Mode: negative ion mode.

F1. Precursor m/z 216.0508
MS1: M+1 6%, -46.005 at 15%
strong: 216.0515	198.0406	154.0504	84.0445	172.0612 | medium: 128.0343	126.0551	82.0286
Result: Mass differences fit H2O to 198.0406, CO2 to 172.0612. Formula: undetermined. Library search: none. Eluted at 11.2 min.

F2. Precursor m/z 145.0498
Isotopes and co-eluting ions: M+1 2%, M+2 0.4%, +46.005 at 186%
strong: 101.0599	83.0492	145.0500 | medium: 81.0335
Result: Ion formula C6H9O4-; adduct and structure open. A better scan would help confirm this. Eluted at 11.1 min.

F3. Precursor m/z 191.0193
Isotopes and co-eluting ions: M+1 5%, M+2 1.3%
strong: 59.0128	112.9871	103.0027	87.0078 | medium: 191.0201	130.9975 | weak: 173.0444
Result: Ion formula probably C6H7O7-. This ion alone may not settle the call. Eluted at 12.4 min.

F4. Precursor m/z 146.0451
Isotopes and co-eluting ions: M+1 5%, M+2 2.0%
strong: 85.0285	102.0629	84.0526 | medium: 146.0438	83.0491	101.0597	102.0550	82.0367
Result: Ion formula probably C5H8NO4-. A better scan would help confirm this. Eluted at 11.2 min.

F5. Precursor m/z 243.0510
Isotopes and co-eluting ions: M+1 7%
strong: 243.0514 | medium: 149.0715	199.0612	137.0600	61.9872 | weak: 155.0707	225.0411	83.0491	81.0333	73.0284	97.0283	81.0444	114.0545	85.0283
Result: Ion formula probably C10H11O7-. Eluted at 11.0 min.

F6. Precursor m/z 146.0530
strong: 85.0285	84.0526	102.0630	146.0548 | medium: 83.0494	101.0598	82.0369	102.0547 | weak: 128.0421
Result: Mass differences fit CO2 to 102.0630. Formula: undetermined. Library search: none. The spectrum may be mixed. Eluted at 11.2 min.

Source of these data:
Organism or sample type: Homo sapiens
Mass spectrometer: Thermo Q Exactive HF hybrid Orbitrap
Study design: Global polar stool metabolomics in children at high risk of peanut allergy, comparing those who developed peanut allergy with those who stayed tolerant. Stool was sampled in infancy and again in mid-childhood from the same children.
Clinical group: not peanut allergic (tolerant)
Material: feces
This injection: allergic infant: Tolerant 8 yrs; chromatography: HILIC; SeQuant ZIC-pHILIC (150 x 2.1 mm,5um)
Study: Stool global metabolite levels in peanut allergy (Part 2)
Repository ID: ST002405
